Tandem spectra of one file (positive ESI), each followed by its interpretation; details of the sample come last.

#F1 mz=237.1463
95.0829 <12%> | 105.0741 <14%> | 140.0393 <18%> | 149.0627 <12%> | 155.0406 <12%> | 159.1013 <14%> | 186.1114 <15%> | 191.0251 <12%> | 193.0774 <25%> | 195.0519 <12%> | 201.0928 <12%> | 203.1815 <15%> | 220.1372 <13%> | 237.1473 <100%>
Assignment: Losses from the precursor: C6H6 to 159.1013. RT 3.0 min.

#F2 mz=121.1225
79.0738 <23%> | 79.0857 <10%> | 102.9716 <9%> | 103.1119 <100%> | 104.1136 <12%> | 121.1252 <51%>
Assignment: Losses from the precursor: H2O to 103.1119. By mass alone: 103.1119 C6H15O+. RT 3.0 min.

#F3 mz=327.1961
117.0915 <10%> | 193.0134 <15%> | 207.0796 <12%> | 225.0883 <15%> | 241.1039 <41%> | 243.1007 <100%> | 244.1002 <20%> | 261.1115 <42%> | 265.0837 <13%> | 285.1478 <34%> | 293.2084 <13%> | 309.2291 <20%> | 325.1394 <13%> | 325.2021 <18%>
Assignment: Losses from the precursor: H2S to 293.2084, C3H6 to 285.1478. RT 3.0 min.

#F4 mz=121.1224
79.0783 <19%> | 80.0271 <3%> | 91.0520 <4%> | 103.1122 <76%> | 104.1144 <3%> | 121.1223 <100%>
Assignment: Losses from the precursor: H2O to 103.1122. By mass alone: 103.1122 C6H15O+. RT 3.1 min.

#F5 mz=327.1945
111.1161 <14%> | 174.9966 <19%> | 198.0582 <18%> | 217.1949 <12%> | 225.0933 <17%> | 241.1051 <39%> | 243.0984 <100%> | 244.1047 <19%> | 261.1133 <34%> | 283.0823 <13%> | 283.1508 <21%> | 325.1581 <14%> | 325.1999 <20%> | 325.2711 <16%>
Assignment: By mass alone: 111.1161 C8H15+. RT 2.8 min.

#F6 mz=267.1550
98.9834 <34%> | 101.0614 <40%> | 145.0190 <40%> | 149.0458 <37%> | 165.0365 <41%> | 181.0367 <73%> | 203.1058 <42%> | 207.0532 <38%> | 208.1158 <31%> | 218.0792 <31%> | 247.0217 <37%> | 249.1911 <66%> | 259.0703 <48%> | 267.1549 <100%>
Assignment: Tentative composition C13H24NaO4+. A better scan would help confirm this. Some main peaks are unassigned, so the spectrum may be mixed. RT 3.0 min.

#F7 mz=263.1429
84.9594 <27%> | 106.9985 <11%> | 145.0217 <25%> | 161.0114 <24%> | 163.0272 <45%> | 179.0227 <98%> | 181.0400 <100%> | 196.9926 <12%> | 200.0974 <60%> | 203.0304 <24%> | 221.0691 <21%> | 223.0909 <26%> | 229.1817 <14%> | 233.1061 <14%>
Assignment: No annotation. RT 2.9 min.

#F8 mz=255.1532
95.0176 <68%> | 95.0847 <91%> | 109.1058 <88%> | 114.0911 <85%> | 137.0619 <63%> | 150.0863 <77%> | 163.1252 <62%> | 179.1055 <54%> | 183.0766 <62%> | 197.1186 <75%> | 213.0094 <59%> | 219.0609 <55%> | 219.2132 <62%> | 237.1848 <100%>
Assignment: No annotation. RT 3.1 min.

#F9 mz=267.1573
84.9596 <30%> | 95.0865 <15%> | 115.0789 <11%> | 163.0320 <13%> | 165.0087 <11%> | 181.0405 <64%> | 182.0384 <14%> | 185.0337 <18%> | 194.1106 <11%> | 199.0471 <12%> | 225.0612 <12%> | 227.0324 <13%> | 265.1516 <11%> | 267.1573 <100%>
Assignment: Tentative composition C13H24NaO4+. A better scan would help confirm this. Some main peaks are unassigned, so the spectrum may be mixed. RT 2.8 min.

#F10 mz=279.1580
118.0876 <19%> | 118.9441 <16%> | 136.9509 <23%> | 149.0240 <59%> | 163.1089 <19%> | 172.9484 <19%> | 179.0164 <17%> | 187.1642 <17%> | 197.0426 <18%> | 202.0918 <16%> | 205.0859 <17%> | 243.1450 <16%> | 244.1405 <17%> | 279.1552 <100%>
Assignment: By mass alone: 118.0876 C5H12NO2+. RT 3.0 min.

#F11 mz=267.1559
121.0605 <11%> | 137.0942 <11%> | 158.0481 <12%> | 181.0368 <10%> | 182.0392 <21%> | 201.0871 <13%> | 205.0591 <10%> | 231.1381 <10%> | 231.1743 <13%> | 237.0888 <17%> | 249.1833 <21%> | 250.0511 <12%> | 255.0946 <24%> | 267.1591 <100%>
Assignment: Tentative composition C13H24NaO4+. A better scan would help confirm this. RT 3.0 min.

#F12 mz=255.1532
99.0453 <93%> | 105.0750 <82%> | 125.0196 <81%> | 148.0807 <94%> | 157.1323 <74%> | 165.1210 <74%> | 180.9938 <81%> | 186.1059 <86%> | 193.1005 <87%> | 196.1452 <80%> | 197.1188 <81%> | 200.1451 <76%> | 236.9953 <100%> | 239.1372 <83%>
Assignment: No confident match or formula. RT 2.9 min.

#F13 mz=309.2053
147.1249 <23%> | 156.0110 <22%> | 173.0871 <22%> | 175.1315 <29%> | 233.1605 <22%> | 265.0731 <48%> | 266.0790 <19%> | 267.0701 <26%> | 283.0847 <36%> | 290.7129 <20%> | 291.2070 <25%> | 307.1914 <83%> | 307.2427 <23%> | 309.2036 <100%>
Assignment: By mass alone: 147.1249 C5H15N4O+. RT 3.1 min.

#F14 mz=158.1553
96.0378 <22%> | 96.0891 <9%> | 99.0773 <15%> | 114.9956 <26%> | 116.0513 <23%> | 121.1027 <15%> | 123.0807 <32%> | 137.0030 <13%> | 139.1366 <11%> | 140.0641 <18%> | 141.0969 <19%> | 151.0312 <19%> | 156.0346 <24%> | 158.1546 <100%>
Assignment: Tentative composition C9H20NO+. A better scan would help confirm this. Some main peaks are unassigned, so the spectrum may be mixed. RT 3.0 min.

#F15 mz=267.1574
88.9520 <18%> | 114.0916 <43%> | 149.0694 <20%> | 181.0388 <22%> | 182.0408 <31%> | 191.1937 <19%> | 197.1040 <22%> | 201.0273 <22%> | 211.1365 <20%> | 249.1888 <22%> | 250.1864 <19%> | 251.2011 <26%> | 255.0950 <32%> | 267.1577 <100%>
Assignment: Tentative composition C13H24NaO4+. A better scan would help confirm this. Some main peaks are unassigned, so the spectrum may be mixed. RT 3.1 min.

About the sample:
Mass spectrometer: maXis
Method: C18 reverse phase, ESI positive, maXis
Run type: blank
Data set: Shiseido skin samples
